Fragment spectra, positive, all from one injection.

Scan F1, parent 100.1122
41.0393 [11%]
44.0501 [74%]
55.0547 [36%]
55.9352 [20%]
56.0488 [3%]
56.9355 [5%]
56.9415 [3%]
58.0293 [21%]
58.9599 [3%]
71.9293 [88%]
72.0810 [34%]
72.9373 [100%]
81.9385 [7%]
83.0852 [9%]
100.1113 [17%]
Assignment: C6H14N+; most likely C6H13N as [M+H]+. No structure assigned. Much of the strong signal is not assigned to this ion.

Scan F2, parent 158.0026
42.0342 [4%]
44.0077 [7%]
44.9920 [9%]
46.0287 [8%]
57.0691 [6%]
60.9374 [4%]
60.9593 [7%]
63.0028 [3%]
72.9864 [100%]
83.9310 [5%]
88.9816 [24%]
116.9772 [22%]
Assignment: Reads as inorganic or metal-containing ion.

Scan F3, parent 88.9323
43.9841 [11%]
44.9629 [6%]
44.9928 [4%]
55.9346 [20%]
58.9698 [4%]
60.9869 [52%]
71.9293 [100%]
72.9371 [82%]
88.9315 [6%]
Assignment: Reads as inorganic or metal-containing ion.

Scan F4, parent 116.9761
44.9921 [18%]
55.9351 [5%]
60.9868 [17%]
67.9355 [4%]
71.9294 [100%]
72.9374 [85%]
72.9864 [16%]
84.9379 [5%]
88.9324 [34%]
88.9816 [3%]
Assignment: Reads as inorganic or metal-containing ion.

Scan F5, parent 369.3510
57.0688 [33%] = C4H9+
71.0855 [30%] = C5H11+
81.0693 [52%] = C6H9+
83.0846 [22%] = C6H11+
93.0714 [27%]
97.1011 [83%] = C7H13+
105.0687 [32%] = C8H9+
107.0847 [11%] = C8H11+
109.1017 [79%] = C8H13+
111.1159 [23%] = C8H15+
123.1159 [10%] = C9H15+
133.1012 [27%] = C10H13+
135.1176 [14%]
147.1166 [100%] = C11H15+
148.1208 [23%]
149.1344 [29%]
161.1308 [85%]
164.1478 [21%]
175.1460 [60%]
176.1488 [21%]
177.1628 [17%] = C13H21+ (loss of C14H24)
187.1454 [28%]
215.1735 [37%]
217.1933 [19%] = C16H25+ (loss of C11H20)
219.2062 [19%]
233.2252 [32%] = C17H29+ (loss of C10H16)
243.2110 [20%] = C18H27+ (loss of C9H18)
247.2439 [20%]
255.1171 [10%]
257.2253 [33%] = C19H29+ (loss of C8H16)
259.2352 [34%]
287.2685 [11%]
296.2325 [23%]
309.8286 [12%]
328.2108 [13%]
369.3488 [89%] = C27H45+ (precursor)
Assignment: [M+H-H2O]+ of C27H46O; a weak lead is Cholesterol, CC(C)CCCC(C)C1CCC2C3CC=C4CC(O)CCC4(C)C3CCC12C or something close to it. Class: Steroids and steroid derivatives.
Candidates, with the chance of each: 0.08 5-beta-cholestan-3-beta,6-beta-diol, CC(C)CCCC(C)C1CCC2C3CC(O)C4CC(O)CCC4(C)C3CCC12C as [M+H-2H2O]+; 0.04 Cholesterol, CC(C)CCCC(C)C1CCC2C3CC=C4CC(O)CCC4(C)C3CCC12C as [M+H-H2O]+; 0.03 CC(CCC(C)(C)C)C1CCC2C3CC=C4CC(O)CCC4(C)C3CCC12C as [M+H-H2O]+; 0.85 not listed

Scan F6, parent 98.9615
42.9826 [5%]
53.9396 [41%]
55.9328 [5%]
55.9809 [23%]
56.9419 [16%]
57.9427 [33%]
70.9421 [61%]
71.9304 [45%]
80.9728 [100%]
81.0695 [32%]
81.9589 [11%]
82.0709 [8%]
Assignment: Reads as inorganic or metal-containing ion.

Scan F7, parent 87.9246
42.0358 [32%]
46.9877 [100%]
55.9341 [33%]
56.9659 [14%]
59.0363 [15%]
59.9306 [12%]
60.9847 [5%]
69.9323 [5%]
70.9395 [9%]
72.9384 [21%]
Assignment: Reads as inorganic or metal-containing ion.

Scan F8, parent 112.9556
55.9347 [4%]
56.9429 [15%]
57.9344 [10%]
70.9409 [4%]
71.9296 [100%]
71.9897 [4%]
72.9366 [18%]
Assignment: Reads as inorganic or metal-containing ion.

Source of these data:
Organism: Homo sapiens
Acquired on: 6545 Q-TOF LC/MS
Title: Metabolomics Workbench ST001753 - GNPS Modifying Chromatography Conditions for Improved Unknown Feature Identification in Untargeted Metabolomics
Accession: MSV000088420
